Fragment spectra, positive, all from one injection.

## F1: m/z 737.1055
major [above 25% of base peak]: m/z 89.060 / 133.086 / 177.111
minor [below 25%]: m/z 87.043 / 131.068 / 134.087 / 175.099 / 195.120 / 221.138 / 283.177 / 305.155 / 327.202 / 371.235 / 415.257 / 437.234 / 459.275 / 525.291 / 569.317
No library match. Formula: undetermined. Small ions: 89.060 C4H9O2+, 87.043 C4H7O2+. Commonly read as 89.060 (polyethylene glycol unit), though other structures fit. Elutes at 3.7 min.

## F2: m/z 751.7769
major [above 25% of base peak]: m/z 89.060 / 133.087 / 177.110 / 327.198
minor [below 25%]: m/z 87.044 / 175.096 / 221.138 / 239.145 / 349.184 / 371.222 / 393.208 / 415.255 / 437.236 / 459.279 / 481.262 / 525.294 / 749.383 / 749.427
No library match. Formula: undetermined. Small ions: 89.060 C4H9O2+, 87.044 C4H7O2+. Commonly read as 89.060 (polyethylene glycol unit), though other structures fit. Elutes at 3.7 min.

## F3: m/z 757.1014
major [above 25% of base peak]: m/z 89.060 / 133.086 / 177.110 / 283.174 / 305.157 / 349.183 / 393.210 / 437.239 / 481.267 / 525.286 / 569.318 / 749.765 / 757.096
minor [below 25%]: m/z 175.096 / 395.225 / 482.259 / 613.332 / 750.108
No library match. Formula: undetermined. Small ions: 89.060 C4H9O2+. Commonly read as 89.060 (polyethylene glycol unit), though other structures fit. Elutes at 3.7 min.

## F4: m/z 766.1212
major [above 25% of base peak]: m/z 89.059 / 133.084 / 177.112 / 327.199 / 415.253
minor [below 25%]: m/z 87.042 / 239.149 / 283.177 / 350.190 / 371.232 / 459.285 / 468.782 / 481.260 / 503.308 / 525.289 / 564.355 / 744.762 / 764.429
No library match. Formula: undetermined. Small ions: 89.059 C4H9O2+. Commonly read as 89.059 (polyethylene glycol unit), though other structures fit. Elutes at 3.7 min.

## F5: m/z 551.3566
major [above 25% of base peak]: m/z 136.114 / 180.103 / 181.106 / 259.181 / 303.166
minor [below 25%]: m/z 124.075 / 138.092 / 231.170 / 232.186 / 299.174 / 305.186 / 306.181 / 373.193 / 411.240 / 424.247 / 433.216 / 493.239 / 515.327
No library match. Formula: undetermined. Small ions: 138.092 C8H12NO+. Elutes at 5.2 min.

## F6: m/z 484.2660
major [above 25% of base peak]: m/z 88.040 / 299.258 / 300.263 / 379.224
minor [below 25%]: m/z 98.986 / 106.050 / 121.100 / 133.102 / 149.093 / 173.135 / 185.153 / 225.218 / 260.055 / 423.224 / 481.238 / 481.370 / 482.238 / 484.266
A weak lead: LPS 15:0, C21H42NO9P, [M+H]+. Elutes at 5.3 min.
Peaks: m/z 88.040 C3H6NO2+; m/z 106.050 C3H8NO3+; m/z 121.100 C9H13+; m/z 133.102 C10H13+; m/z 185.153 C11H21O2+; m/z 299.258 C18H35O3+; m/z 379.224 C18H36O6P+; m/z 484.266 C21H43NO9P+ precursor

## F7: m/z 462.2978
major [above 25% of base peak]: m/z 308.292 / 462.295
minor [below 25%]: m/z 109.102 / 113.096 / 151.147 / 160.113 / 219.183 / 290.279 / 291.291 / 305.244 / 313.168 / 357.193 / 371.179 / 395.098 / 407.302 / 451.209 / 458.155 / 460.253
Tentative composition C23H45NO6P+. Another ion of the same compound would help confirm this. Elutes at 5.8 min.

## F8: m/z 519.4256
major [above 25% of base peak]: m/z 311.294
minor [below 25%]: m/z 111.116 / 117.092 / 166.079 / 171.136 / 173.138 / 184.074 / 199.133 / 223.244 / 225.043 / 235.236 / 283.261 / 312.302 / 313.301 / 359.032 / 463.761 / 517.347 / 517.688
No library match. Formula: undetermined. Small ions: 173.138 C7H17N4O+, 111.116 C8H15+. Elutes at 8.6 min.

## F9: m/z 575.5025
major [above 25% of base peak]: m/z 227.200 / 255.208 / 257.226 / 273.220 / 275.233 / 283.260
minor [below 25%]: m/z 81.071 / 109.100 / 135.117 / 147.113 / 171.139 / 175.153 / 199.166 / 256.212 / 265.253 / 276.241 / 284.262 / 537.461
Tentative composition C37H67O4+. Elutes at 9.2 min.
Peaks: m/z 81.071 C6H9+; m/z 109.100 C8H13+; m/z 135.117 C10H15+; m/z 171.139 C10H19O2+; m/z 227.200 C14H27O2+; m/z 255.208 C19H27+; m/z 257.226 C19H29+; m/z 265.253 C18H33O+; m/z 273.220 C19H29O+; m/z 283.260 C18H35O2+

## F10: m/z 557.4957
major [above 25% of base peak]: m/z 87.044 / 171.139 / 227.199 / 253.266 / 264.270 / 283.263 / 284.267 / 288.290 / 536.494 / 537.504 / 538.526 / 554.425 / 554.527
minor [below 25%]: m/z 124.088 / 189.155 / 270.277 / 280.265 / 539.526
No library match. Formula: undetermined. Small ions: 171.139 C10H19O2+, 87.044 C4H7O2+. Elutes at 9.3 min.

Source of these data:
Organism or sample type: Homo sapiens
Acquired on: maXis
Study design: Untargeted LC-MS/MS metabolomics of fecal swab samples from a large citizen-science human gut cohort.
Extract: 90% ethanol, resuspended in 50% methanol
Material: feces
Clinical group: healthy
Title: AmericanGut3K dataset
